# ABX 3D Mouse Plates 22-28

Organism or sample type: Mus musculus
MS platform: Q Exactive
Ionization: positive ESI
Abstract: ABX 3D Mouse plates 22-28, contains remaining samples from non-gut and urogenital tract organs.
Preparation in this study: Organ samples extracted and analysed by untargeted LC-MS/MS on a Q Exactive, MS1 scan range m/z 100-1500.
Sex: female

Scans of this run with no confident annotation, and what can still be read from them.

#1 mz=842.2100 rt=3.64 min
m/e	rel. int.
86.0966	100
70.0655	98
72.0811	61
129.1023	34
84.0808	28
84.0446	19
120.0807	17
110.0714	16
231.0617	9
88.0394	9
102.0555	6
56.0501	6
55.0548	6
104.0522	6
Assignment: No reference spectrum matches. No formula scored well. By mass alone: 129.1023 C6H13N2O+, 120.0807 C8H10N+, 110.0714 C5H8N3+, 102.0555 C4H8NO2+, 88.0394 C3H6NO2+, 86.0966 C5H12N+, 84.0808 C5H10N+, 84.0446 C4H6NO+, 72.0811 C4H10N+, 70.0655 C4H8N+, 56.0501 C3H6N+, 55.0548 C4H7+. Often a marker: 120.0807 (phenylalanine immonium), 110.0714 (histidine immonium), 86.0966 (leucine or isoleucine immonium); isomers are possible.

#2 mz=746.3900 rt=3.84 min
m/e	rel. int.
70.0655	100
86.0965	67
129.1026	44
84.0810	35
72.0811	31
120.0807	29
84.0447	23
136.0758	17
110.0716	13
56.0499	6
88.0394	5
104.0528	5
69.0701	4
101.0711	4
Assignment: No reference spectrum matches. No formula scored well. By mass alone: 136.0758 C8H10NO+, 129.1026 C6H13N2O+, 120.0807 C8H10N+, 110.0716 C5H8N3+, 88.0394 C3H6NO2+, 86.0965 C5H12N+, 84.0810 C5H10N+, 84.0447 C4H6NO+, 72.0811 C4H10N+, 70.0655 C4H8N+, 56.0499 C3H6N+. Often a marker: 136.0758 (tyrosine immonium), 120.0807 (phenylalanine immonium), 86.0965 (leucine or isoleucine immonium); isomers are possible.

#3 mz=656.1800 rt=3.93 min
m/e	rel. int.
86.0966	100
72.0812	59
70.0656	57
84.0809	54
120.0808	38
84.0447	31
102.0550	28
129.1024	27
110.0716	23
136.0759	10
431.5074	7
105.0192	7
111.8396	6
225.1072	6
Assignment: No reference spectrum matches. No formula scored well. By mass alone: 136.0759 C8H10NO+, 129.1024 C6H13N2O+, 120.0808 C8H10N+, 110.0716 C5H8N3+, 102.0550 C4H8NO2+, 86.0966 C5H12N+, 84.0809 C5H10N+, 84.0447 C4H6NO+, 72.0812 C4H10N+, 70.0656 C4H8N+. Often a marker: 120.0808 (phenylalanine immonium), 110.0716 (histidine immonium), 86.0966 (leucine or isoleucine immonium); isomers are possible.

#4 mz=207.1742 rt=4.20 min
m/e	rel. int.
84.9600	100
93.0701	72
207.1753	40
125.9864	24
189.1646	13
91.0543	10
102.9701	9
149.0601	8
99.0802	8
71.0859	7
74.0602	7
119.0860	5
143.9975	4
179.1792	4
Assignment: Composition C14H23O+; not identified further.

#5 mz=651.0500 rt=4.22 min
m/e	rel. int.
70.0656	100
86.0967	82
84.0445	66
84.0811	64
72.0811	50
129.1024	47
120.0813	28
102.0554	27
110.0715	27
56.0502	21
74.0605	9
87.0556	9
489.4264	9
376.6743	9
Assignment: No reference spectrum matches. No formula scored well. By mass alone: 129.1024 C6H13N2O+, 120.0813 C8H10N+, 110.0715 C5H8N3+, 102.0554 C4H8NO2+, 87.0556 C3H7N2O+, 86.0967 C5H12N+, 84.0811 C5H10N+, 84.0445 C4H6NO+, 74.0605 C3H8NO+, 72.0811 C4H10N+, 70.0656 C4H8N+, 56.0502 C3H6N+. Often a marker: 120.0813 (phenylalanine immonium), 110.0715 (histidine immonium), 86.0967 (leucine or isoleucine immonium); isomers are possible.

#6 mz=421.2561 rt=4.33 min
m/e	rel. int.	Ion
421.2576	100	C22H38NaO6+ precursor
403.2463	30	C22H36NaO5+ (H2O lost)
176.8624	2
368.2659	2
195.0662	2	C10H11O4+
156.0434	2
62.0453	2
158.9320	2
Assignment: Best ion formula, uncertain: C22H38NaO6+. (p = 0.84)

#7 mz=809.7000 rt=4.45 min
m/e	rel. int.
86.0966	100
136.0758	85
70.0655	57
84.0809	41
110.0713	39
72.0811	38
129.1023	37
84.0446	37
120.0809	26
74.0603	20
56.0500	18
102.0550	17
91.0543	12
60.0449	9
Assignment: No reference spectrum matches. No formula scored well. By mass alone: 136.0758 C8H10NO+, 129.1023 C6H13N2O+, 120.0809 C8H10N+, 110.0713 C5H8N3+, 102.0550 C4H8NO2+, 91.0543 C7H7+, 86.0966 C5H12N+, 84.0809 C5H10N+, 84.0446 C4H6NO+, 74.0603 C3H8NO+, 72.0811 C4H10N+, 70.0655 C4H8N+, 60.0449 C2H6NO+, 56.0500 C3H6N+. Often a marker: 136.0758 (tyrosine immonium), 120.0809 (phenylalanine immonium), 110.0713 (histidine immonium); isomers are possible.

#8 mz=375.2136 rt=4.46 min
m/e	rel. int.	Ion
375.2145	100	C20H32NaO5+ precursor
357.2045	10	C20H30NaO4+ (H2O lost)
188.7819	3
131.0153	3
107.1084	2
52.9996	2	CH2NaO+
Assignment: Likely formula C20H32O5 ([M+Na]+, ion C20H32NaO5+). (p = 0.77).
Possible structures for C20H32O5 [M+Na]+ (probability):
PGI2, CCCCCC(O)C=CC1C(O)CC2OC(=CCCCC(=O)O)CC21, p=30%
Prostaglandin E2, CCCCCC(O)C=CC1C(O)CC(=O)C1CC=CCCCC(=O)O, p=7%
PGD2 (LMFA03010004), CCCCCC(O)C=CC1C(=O)CC(O)C1CC=CCCCC(=O)O, p=4%
other, p=59%

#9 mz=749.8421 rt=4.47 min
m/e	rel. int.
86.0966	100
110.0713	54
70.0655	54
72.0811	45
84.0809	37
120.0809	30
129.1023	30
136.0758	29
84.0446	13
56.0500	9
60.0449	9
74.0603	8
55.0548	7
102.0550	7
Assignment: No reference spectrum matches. No formula scored well. By mass alone: 136.0758 C8H10NO+, 129.1023 C6H13N2O+, 120.0809 C8H10N+, 110.0713 C5H8N3+, 102.0550 C4H8NO2+, 86.0966 C5H12N+, 84.0809 C5H10N+, 84.0446 C4H6NO+, 74.0603 C3H8NO+, 72.0811 C4H10N+, 70.0655 C4H8N+, 60.0449 C2H6NO+, 56.0500 C3H6N+, 55.0548 C4H7+. Often a marker: 136.0758 (tyrosine immonium), 120.0809 (phenylalanine immonium), 110.0713 (histidine immonium); isomers are possible.

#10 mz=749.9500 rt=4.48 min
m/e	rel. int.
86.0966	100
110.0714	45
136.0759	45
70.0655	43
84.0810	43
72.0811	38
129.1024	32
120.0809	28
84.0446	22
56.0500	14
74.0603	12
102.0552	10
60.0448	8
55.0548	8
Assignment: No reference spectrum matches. No formula scored well. By mass alone: 136.0759 C8H10NO+, 129.1024 C6H13N2O+, 120.0809 C8H10N+, 110.0714 C5H8N3+, 102.0552 C4H8NO2+, 86.0966 C5H12N+, 84.0810 C5H10N+, 84.0446 C4H6NO+, 74.0603 C3H8NO+, 72.0811 C4H10N+, 70.0655 C4H8N+, 60.0448 C2H6NO+, 56.0500 C3H6N+, 55.0548 C4H7+. Often a marker: 136.0759 (tyrosine immonium), 120.0809 (phenylalanine immonium), 110.0714 (histidine immonium); isomers are possible.

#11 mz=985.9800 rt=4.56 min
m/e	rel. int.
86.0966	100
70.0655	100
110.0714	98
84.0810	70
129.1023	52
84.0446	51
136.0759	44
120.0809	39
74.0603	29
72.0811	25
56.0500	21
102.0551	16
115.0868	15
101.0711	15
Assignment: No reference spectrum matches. No formula scored well. By mass alone: 136.0759 C8H10NO+, 129.1023 C6H13N2O+, 120.0809 C8H10N+, 115.0868 C5H11N2O+, 110.0714 C5H8N3+, 102.0551 C4H8NO2+, 101.0711 C4H9N2O+, 86.0966 C5H12N+, 84.0810 C5H10N+, 84.0446 C4H6NO+, 74.0603 C3H8NO+, 72.0811 C4H10N+, 70.0655 C4H8N+, 56.0500 C3H6N+. Often a marker: 136.0759 (tyrosine immonium), 120.0809 (phenylalanine immonium), 110.0714 (histidine immonium); isomers are possible.

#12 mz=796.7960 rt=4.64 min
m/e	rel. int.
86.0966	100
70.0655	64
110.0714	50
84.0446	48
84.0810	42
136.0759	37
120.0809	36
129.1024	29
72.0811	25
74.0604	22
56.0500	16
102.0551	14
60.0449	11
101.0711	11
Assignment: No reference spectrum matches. No formula scored well. By mass alone: 136.0759 C8H10NO+, 129.1024 C6H13N2O+, 120.0809 C8H10N+, 110.0714 C5H8N3+, 102.0551 C4H8NO2+, 101.0711 C4H9N2O+, 86.0966 C5H12N+, 84.0810 C5H10N+, 84.0446 C4H6NO+, 74.0604 C3H8NO+, 72.0811 C4H10N+, 70.0655 C4H8N+, 60.0449 C2H6NO+, 56.0500 C3H6N+. Often a marker: 136.0759 (tyrosine immonium), 120.0809 (phenylalanine immonium), 110.0714 (histidine immonium); isomers are possible.

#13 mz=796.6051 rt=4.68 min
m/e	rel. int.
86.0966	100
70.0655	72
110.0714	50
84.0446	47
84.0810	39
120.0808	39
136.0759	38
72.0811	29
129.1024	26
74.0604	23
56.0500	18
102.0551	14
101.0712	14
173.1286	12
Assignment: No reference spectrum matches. No formula scored well. By mass alone: 173.1286 C8H17N2O2+, 136.0759 C8H10NO+, 129.1024 C6H13N2O+, 120.0808 C8H10N+, 110.0714 C5H8N3+, 102.0551 C4H8NO2+, 101.0712 C4H9N2O+, 86.0966 C5H12N+, 84.0810 C5H10N+, 84.0446 C4H6NO+, 74.0604 C3H8NO+, 72.0811 C4H10N+, 70.0655 C4H8N+, 56.0500 C3H6N+. Often a marker: 136.0759 (tyrosine immonium), 120.0808 (phenylalanine immonium), 110.0714 (histidine immonium); isomers are possible.

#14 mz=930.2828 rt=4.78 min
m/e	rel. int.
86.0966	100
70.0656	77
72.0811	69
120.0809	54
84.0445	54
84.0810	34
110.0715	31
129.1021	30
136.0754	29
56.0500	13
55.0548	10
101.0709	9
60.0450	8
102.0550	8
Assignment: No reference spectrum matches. No formula scored well. By mass alone: 129.1021 C6H13N2O+, 120.0809 C8H10N+, 110.0715 C5H8N3+, 102.0550 C4H8NO2+, 101.0709 C4H9N2O+, 86.0966 C5H12N+, 84.0810 C5H10N+, 84.0445 C4H6NO+, 72.0811 C4H10N+, 70.0656 C4H8N+, 60.0450 C2H6NO+, 56.0500 C3H6N+, 55.0548 C4H7+. Often a marker: 120.0809 (phenylalanine immonium), 110.0715 (histidine immonium), 86.0966 (leucine or isoleucine immonium); isomers are possible.

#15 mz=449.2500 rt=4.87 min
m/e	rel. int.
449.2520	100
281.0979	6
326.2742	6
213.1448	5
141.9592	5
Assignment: Best ion formula, uncertain: C23H38NaO7+. This scan alone may not settle the call.

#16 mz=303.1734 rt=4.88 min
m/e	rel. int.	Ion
200.1469	100	C11H22NS+
200.1650	85	C11H22NO2+
303.1737	66	C14H27N2O3S+ precursor
142.1594	51	C9H20N+
286.1477	34	C14H24NO3S+ (NH3 lost)
116.0167	34	C4H6NOS+
112.0397	17	C5H6NO2+
116.0531	16	C5H10NS+
162.0226	15	C5H8NO3S+
130.0501	12	C5H8NO3+
87.0263	12	C4H7S+
57.0705	11	C4H9+
84.9599	9
183.1200	9	C11H19S+
Assignment: [M+H]+ of C14H26N2O3S; probably 2-[(2-octyl-1,3-thiazolidine-4-carbonyl)amino]acetic acid, CCCCCCCCC1NC(C(=O)NCC(=O)O)CS1 or a near isomer. (p = 0.71).
Possible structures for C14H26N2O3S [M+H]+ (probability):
2-[(2-octyl-1,3-thiazolidine-4-carbonyl)amino]acetic acid, CCCCCCCCC1NC(C(=O)NCC(=O)O)CS1, p=71%
other, p=29%

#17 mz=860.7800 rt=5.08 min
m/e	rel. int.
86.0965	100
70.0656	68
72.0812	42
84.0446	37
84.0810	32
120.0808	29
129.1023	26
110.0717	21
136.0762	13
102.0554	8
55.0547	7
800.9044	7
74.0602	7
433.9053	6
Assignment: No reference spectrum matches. No formula scored well. By mass alone: 136.0762 C8H10NO+, 129.1023 C6H13N2O+, 120.0808 C8H10N+, 110.0717 C5H8N3+, 102.0554 C4H8NO2+, 86.0965 C5H12N+, 84.0810 C5H10N+, 84.0446 C4H6NO+, 74.0602 C3H8NO+, 72.0812 C4H10N+, 70.0656 C4H8N+, 55.0547 C4H7+. Often a marker: 120.0808 (phenylalanine immonium), 110.0717 (histidine immonium), 86.0965 (leucine or isoleucine immonium); isomers are possible.

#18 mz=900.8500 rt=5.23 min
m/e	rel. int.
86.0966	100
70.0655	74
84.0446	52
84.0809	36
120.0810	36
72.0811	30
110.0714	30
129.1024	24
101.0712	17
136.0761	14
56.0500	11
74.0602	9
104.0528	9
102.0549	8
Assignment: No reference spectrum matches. No formula scored well. By mass alone: 136.0761 C8H10NO+, 129.1024 C6H13N2O+, 120.0810 C8H10N+, 110.0714 C5H8N3+, 102.0549 C4H8NO2+, 101.0712 C4H9N2O+, 86.0966 C5H12N+, 84.0809 C5H10N+, 84.0446 C4H6NO+, 74.0602 C3H8NO+, 72.0811 C4H10N+, 70.0655 C4H8N+, 56.0500 C3H6N+. Often a marker: 120.0810 (phenylalanine immonium), 110.0714 (histidine immonium), 86.0966 (leucine or isoleucine immonium); isomers are possible.

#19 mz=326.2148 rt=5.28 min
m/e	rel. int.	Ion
81.0701	100	C6H9+
149.1326	88	C11H17+
109.1014	81	C8H13+
95.0855	81	C7H11+
122.0270	71	C3H8NO2S+
123.1171	56	C9H15+ from *C=C(C)CCC=C(C)C
326.2158	43	C18H32NO2S+ precursor
135.1166	41	C10H15+
69.0704	31	C5H9+ from *CC=C(C)C
121.1015	30	C9H13+
107.0857	28	C8H11+
205.1956	25	C15H25+ from *CC=C(C)CCC=C(C)CCC=C(C)C
67.0547	23	C5H7+
88.0217	21	C3H6NS+
Assignment: [M+H]+ of C18H31NO2S, probably S-farnesylcysteine, CC(C)=CCCC(C)=CCCC(C)=CCSCC(N)C(=O)O. Class: Prenol lipids. (p = 0.70).
Possible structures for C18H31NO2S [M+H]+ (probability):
S-farnesylcysteine, CC(C)=CCCC(C)=CCCC(C)=CCSCC(N)C(=O)O, p=70%
CC(C)=CCCC(C)=CCCC(C)=CCNC(CS)C(=O)O, p=8%
other, p=22%

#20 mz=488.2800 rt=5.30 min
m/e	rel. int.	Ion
104.1071	100	C5H14NO+
429.2019	35
86.0968	19	C5H12N+
146.9823	13
488.2747	6
327.1379	3
248.2938	3
197.9432	3
243.0250	3
Assignment: Best ion formula, uncertain: C26H43NNaO4S+. This ion alone may not settle the call. (p = 0.82)

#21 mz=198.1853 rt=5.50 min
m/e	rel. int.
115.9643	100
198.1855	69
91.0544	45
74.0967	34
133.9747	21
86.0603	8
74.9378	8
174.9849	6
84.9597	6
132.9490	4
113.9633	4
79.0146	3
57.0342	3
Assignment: Best ion formula, uncertain: C12H24NO+. This scan alone may not settle the call.

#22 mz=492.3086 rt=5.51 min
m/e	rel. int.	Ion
184.0737	100	C5H15NO4P+
104.1071	83	C5H14NO+
86.0965	23	C5H12N+
146.9818	12
492.3064	8	C24H47NO7P+ precursor
125.0000	5	C2H6O4P+
432.2231	4
185.0765	3
60.0814	3
433.2285	3
474.2950	3
286.2465	2
107.0199	2
257.9420	2
Assignment: A weak lead: LPC 16:2, C24H46NO7P, [M+H]+. (p = 0.66)

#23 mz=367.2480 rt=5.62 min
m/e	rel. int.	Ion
293.2116	100	C18H29O3+ (C3H6O2 lost)
367.2463	24	C21H35O5+ precursor
99.0805	23	C6H11O+
71.0858	22	C5H11+
125.0964	12	C8H13O+
79.0544	10	C6H7+
90.9769	9
67.0546	7	C5H7+
214.1112	7
107.0856	7	C8H11+
189.1130	6	C9H17O4+
97.1016	6	C7H13+
138.9826	6
133.1010	6	C10H13+
Assignment: Composition C21H35O5+; not identified further. This scan alone may not settle the call. (p = 0.92)

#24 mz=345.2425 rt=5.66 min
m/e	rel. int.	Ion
327.2317	100	C22H31O2+ (H2O lost)
215.1436	35	C15H19O+
145.0651	15	C10H9O+
81.0702	12	C6H9+
159.0802	12	C11H11O+
133.0649	12	C9H9O+
67.0548	11	C5H7+
105.0699	11	C8H9+
345.2451	11	C22H33O3+ precursor
328.2338	11
95.0860	11	C7H11+
129.0694	10	C10H9+
121.0654	10	C8H9O+
119.0861	9	C9H11+
Assignment: Composition C22H33O3+; not identified further. This scan alone may not settle the call. (p = 0.94)

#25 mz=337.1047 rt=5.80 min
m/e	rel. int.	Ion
337.1048	100	C18H18NaO5+ precursor
81.0701	12	C6H9+
67.0545	10	C5H7+
69.0702	9	C5H9+
95.0856	9	C7H11+
57.0341	3	C3H5O+
97.1012	3	C7H13+
93.0701	3	C7H9+
55.0547	2	C4H7+
133.1016	2	C10H13+
83.0858	2	C6H11+
109.1011	2	C8H13+
107.0855	2	C8H11+
319.1587	2
Assignment: Likely formula C18H18O5 ([M+Na]+, ion C18H18NaO5+). (p = 0.75)

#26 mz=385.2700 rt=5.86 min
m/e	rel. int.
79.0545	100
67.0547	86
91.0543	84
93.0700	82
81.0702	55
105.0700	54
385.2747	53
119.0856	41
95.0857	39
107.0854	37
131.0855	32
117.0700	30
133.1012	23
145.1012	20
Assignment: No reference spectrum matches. Ranked ion formulas (unconfirmed): C23H38NaO3+ (100% of fragment height). By mass alone: 145.1012 C11H13+, 133.1012 C10H13+, 131.0855 C10H11+, 119.0856 C9H11+, 117.0700 C9H9+, 107.0854 C8H11+, 105.0700 C8H9+, 95.0857 C7H11+, 93.0700 C7H9+, 91.0543 C7H7+, 81.0702 C6H9+, 79.0545 C6H7+, 67.0547 C5H7+. Often a marker: 91.0543 (benzyl or tropylium); isomers are possible.

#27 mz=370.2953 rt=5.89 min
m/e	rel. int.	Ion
85.0285	100	C4H5O2+
370.2972	17	C21H40NO4+ precursor
209.1924	10
184.0732	8
157.1021	8	C12H13+
175.1130	8
206.0987	8
319.7287	8
117.0618	7
118.9734	7
51.9292	5
Assignment: Best ion formula, uncertain: C21H40NO4+. (p = 0.84)

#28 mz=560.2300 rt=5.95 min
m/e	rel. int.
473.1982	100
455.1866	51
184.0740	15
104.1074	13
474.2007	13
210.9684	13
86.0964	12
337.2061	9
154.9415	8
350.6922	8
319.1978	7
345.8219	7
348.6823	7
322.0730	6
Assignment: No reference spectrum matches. No formula scored well. By mass alone: 104.1074 C5H14NO+, 86.0964 C5H12N+.

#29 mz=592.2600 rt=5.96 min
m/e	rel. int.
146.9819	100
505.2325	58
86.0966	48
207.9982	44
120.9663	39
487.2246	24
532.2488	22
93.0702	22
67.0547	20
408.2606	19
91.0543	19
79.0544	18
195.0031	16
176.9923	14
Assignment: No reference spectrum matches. No formula scored well. By mass alone: 93.0702 C7H9+, 91.0543 C7H7+, 86.0966 C5H12N+, 79.0544 C6H7+, 67.0547 C5H7+. Often a marker: 91.0543 (benzyl or tropylium), 86.0966 (leucine or isoleucine immonium); isomers are possible.
